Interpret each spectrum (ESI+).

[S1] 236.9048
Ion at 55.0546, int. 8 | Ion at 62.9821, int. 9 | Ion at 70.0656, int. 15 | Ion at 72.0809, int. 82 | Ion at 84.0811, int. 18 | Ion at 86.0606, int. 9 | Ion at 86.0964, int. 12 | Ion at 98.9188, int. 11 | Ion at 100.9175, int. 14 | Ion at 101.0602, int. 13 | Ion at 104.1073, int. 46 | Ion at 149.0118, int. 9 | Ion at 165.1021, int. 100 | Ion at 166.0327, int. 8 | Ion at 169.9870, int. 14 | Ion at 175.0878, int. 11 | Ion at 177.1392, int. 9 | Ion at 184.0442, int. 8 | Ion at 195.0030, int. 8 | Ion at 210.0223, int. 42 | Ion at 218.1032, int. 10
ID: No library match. No formula scored well. Observed at 0.3 min.

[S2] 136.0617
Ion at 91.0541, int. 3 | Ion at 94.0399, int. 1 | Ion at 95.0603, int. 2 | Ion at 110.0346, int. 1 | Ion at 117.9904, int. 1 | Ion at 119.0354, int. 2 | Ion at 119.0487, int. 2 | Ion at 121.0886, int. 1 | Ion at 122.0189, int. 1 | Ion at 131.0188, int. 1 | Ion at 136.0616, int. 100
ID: Composition C5H6N5+; not identified further. Observed at 0.3 min.

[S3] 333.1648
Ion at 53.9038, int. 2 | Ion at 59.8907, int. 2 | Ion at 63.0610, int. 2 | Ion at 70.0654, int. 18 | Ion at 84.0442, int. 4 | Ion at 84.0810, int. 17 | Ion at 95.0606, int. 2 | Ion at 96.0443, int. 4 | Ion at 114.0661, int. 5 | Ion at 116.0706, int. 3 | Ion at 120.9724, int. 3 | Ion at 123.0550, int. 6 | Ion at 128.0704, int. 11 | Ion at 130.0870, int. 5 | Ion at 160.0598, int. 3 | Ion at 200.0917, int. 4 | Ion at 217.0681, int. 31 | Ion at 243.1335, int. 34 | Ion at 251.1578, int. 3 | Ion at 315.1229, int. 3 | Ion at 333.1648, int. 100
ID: Tentative composition C14H25N2O7+. This ion alone may not settle the call. Confidence 0.54. Observed at 0.3 min.
Peaks:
  70.0654 C4H8N+
  84.0442 C4H6NO+
  84.0810 C5H10N+
  95.0606 C5H7N2+
  96.0443 C5H6NO+
  116.0706 C5H10NO2+
  123.0550 C6H7N2O+
  128.0704 C6H10NO2+
  130.0870 C6H12NO2+
  160.0598 C6H10NO4+
  200.0917 C9H14NO4+
  243.1335 C11H19N2O4+ (C3H6O3 lost)
  333.1648 C14H25N2O7+ (precursor)

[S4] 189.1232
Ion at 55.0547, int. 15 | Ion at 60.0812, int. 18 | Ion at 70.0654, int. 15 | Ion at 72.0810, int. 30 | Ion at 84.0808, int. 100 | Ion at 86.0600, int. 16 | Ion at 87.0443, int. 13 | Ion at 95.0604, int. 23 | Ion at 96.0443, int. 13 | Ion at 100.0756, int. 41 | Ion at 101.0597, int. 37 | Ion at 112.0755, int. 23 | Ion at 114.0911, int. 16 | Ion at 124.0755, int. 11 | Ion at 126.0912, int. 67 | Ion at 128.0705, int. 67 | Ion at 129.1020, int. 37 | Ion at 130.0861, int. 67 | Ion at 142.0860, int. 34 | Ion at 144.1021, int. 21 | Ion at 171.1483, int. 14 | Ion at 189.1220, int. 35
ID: Ion C8H17N2O3+, likely [M+H]+ of C8H16N2O3; structure open. Confidence 0.84. Observed at 0.3 min.
Peaks:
  55.0547 C4H7+
  60.0812 C3H10N+
  70.0654 C4H8N+
  72.0810 C4H10N+
  84.0808 C5H10N+
  86.0600 C4H8NO+
  87.0443 C4H7O2+
  95.0604 C5H7N2+ (C3H10O3 lost)
  96.0443 C5H6NO+ (C3H11NO2 lost)
  100.0756 C5H10NO+ (C3H7NO2 lost)
  101.0597 C5H9O2+ (C3H8N2O lost)
  112.0755 C6H10NO+ (C2H7NO2 lost)
  114.0911 C6H12NO+ (C2H5NO2 lost)
  124.0755 C7H10NO+ (CH7NO2 lost)
  126.0912 C7H12NO+ (CH5NO2 lost)
  128.0705 C6H10NO2+ (C2H7NO lost)
  129.1020 C6H13N2O+ (C2H4O2 lost)
  130.0861 C6H12NO2+ (C2H5NO lost)
  142.0860 C7H12NO2+ (CH5NO lost)
  144.1021 C7H14NO2+ (CH3NO lost)
  189.1220 C8H17N2O3+ (precursor)
Structure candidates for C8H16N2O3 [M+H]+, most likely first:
  N-alpha-acetyllysine, CC(=O)NC(CCCCN)C(=O)O, p=0.11
  none of these, p=0.89

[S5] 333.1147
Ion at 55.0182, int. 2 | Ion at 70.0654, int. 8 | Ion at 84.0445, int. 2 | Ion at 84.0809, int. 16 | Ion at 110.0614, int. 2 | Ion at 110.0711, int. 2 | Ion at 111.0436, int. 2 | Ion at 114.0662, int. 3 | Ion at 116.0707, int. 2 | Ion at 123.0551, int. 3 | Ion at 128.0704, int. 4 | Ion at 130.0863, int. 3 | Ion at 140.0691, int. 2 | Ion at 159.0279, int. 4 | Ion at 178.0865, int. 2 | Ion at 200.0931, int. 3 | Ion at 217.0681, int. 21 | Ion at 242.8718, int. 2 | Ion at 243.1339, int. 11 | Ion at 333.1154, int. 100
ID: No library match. No formula scored well. Fragments with one fitting formula: 130.0863 C6H12NO2+, 128.0704 C6H10NO2+, 123.0551 C6H7N2O+, 116.0707 C5H10NO2+, 114.0662 C4H8N3O+, 110.0711 C5H8N3+, 84.0809 C5H10N+, 84.0445 C4H6NO+, 70.0654 C4H8N+, 55.0182 C3H3O+. Observed at 0.4 min.

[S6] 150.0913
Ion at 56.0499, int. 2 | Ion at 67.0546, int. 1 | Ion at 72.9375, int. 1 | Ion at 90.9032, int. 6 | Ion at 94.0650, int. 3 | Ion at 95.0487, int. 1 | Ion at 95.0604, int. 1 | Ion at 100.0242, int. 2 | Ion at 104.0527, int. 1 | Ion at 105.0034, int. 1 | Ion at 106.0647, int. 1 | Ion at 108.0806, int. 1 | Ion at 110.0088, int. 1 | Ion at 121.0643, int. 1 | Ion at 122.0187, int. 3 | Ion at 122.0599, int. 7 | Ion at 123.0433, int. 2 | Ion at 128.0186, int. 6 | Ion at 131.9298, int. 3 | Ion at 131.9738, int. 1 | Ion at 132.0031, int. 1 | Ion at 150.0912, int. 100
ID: Ion C9H12NO+, likely [M+H]+ of C9H11NO; structure open. Observed at 0.4 min.

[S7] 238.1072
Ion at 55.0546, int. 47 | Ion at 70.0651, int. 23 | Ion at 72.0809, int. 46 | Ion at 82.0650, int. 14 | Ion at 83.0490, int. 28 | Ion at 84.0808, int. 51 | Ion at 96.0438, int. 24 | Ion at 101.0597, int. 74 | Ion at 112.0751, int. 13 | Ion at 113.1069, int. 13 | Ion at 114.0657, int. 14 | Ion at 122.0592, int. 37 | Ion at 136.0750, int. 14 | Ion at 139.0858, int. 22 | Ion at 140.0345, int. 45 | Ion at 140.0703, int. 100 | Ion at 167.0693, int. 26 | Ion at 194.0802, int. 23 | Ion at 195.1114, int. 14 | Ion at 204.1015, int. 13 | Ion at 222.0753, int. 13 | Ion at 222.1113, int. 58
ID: Tentative composition C12H16NO4+. This scan alone may not settle the call. Confidence 0.83. Observed at 0.4 min.
Peaks:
  55.0546 C4H7+
  70.0651 C4H8N+
  72.0809 C4H10N+
  82.0650 C5H8N+
  83.0490 C5H7O+
  84.0808 C5H10N+
  96.0438 C5H6NO+
  101.0597 C5H9O2+
  112.0751 C6H10NO+
  122.0592 C7H8NO+
  136.0750 C8H10NO+
  140.0345 C6H6NO3+ (C6H10O lost)
  140.0703 C7H10NO2+ (C5H6O2 lost)
  167.0693 C9H11O3+ (C3H5NO lost)
  194.0802 C10H12NO3+ (C2H4O lost)
  222.0753 C11H12NO4+ (CH4 lost)

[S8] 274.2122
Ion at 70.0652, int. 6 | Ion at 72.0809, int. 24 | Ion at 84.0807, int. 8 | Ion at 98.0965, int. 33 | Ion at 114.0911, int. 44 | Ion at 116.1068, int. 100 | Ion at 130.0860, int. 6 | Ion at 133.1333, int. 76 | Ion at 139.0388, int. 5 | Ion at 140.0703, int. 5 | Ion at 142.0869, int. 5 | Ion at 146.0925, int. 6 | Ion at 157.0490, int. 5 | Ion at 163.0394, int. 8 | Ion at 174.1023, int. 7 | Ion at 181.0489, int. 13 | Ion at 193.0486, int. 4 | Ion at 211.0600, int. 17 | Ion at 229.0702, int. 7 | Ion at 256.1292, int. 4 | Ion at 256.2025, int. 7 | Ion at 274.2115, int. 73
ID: Tentative composition C13H28N3O3+. Confidence 0.59. Observed at 0.4 min.
Peaks:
  70.0652 C4H8N+
  72.0809 C4H10N+
  84.0807 C5H10N+
  98.0965 C6H12N+
  114.0911 C6H12NO+
  116.1068 C6H14NO+
  130.0860 C6H12NO2+
  133.1333 C6H17N2O+
  139.0388 C7H7O3+
  140.0703 C7H10NO2+
  142.0869 C7H12NO2+
  146.0925 C5H12N3O2+
  256.2025 C13H26N3O2+ (H2O lost)
  274.2115 C13H28N3O3+ (precursor)

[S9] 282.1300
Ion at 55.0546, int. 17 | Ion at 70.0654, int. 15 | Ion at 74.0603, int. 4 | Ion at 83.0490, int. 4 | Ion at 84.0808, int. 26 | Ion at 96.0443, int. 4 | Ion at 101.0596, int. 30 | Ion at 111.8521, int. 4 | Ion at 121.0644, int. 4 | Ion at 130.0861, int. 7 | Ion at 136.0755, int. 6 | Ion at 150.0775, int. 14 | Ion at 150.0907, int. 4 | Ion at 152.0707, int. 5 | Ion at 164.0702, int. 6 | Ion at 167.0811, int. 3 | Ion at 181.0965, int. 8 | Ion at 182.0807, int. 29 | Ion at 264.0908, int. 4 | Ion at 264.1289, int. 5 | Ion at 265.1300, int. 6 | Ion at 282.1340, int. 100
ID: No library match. No formula scored well. Fragments with one fitting formula: 150.0775 C6H8N5+, 130.0861 C6H12NO2+, 101.0596 C5H9O2+, 96.0443 C5H6NO+, 84.0808 C5H10N+, 83.0490 C5H7O+, 74.0603 C3H8NO+, 70.0654 C4H8N+, 55.0546 C4H7+. Observed at 0.4 min.

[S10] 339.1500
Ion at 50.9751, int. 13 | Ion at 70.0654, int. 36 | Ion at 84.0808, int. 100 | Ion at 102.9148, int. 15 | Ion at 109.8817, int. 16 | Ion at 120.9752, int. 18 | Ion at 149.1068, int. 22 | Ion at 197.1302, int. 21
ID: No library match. No formula scored well. Fragments with one fitting formula: 149.1068 C9H13N2+, 84.0808 C5H10N+, 70.0654 C4H8N+. Observed at 0.5 min.

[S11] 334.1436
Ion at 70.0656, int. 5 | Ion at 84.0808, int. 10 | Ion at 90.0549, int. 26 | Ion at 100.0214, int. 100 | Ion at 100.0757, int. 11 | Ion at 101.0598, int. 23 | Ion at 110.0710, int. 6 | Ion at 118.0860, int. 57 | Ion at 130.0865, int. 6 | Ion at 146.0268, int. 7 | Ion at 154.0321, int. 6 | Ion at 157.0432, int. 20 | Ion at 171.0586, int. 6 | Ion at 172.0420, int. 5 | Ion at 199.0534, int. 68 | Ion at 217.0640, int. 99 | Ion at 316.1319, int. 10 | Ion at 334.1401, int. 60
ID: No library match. No formula scored well. Fragments with one fitting formula: 130.0865 C6H12NO2+, 118.0860 C5H12NO2+, 110.0710 C5H8N3+, 101.0598 C5H9O2+, 100.0757 C5H10NO+, 90.0549 C3H8NO2+, 84.0808 C5H10N+. Observed at 0.5 min.

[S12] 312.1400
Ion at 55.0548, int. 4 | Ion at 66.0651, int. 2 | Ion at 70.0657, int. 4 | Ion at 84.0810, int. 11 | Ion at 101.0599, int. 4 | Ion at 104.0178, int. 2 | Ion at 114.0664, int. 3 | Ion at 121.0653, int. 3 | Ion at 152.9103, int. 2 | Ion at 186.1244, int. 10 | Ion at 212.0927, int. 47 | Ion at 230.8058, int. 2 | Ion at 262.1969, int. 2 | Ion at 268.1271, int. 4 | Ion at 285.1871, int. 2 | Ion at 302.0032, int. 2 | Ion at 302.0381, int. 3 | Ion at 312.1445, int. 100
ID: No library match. No formula scored well. Fragments with one fitting formula: 121.0653 C8H9O+, 101.0599 C5H9O2+, 84.0810 C5H10N+, 70.0657 C4H8N+, 55.0548 C4H7+. Observed at 0.5 min.

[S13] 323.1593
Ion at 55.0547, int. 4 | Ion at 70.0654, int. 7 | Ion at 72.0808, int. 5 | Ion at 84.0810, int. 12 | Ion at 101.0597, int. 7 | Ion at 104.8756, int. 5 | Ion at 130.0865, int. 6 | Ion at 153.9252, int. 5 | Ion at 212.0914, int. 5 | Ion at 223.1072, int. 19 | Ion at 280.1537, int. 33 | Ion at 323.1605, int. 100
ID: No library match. Candidate ion formulas, none certain: C16H23N2O5+ 0.81. If right, neutral C16H22N2O5, [M+H]+. Under C16H23N2O5+: peaks explained: 280.1537 C15H22NO4+, 223.1072 C11H15N2O3+, 212.0914 C10H14NO4+, 130.0865 C6H12NO2+, 101.0597 C5H9O2+, 84.0810 C5H10N+, 72.0808 C4H10N+, 70.0654 C4H8N+, 55.0547 C4H7+. Mass differences fit HNCO to 280.1537. Observed at 0.5 min.

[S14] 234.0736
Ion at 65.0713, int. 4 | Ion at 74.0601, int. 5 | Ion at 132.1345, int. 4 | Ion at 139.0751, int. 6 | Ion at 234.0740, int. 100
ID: Tentative composition C10H13NNaO4+. Confidence 0.52. Observed at 0.7 min.
Peaks:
  74.0601 C3H8NO+
  139.0751 C8H11O2+ (C2H2NNaO2 lost)
  234.0740 C10H13NNaO4+ (precursor)

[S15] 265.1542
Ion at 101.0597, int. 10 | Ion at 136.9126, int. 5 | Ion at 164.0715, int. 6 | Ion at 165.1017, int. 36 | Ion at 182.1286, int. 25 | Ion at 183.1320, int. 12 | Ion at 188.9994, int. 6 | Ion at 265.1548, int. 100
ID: Composition C14H21N2O3+; not identified further. This scan alone may not settle the call. Observed at 0.7 min.

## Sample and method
Sample origin: Rattus
Instrument: Q Exactive
Preparation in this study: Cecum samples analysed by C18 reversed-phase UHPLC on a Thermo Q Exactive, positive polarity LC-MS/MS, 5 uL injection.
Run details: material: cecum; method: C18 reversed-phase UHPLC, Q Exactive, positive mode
Title: SEED - Rat Cecum
